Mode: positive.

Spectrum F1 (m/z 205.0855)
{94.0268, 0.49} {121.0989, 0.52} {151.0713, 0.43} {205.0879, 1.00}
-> Composition C12H13O3+; not identified further. A better scan would help confirm this. Retention 14.7 min.

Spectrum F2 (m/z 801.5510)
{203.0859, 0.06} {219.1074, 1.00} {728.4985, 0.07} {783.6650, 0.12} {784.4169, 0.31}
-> Best ion formula, uncertain: C48H73N4O6+. This ion alone may not settle the call. Retention 14.7 min.

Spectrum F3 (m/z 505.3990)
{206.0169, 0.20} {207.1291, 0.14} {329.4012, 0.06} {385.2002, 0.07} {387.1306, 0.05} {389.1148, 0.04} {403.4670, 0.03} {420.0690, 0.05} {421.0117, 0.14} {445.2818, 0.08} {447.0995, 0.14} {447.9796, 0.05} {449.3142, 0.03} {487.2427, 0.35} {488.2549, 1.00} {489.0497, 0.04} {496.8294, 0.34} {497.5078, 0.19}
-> Best ion formula, uncertain: C30H53N2O4+. A better scan would help confirm this. Much of the strong signal is not assigned to this ion. Retention 14.9 min.

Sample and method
Source: Homo sapiens
Instrument: LTQ Velos ETD
Material: cerebrospinal fluid
Clinical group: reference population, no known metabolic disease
Method: LC-MS/MS lipidomics, positive mode
Data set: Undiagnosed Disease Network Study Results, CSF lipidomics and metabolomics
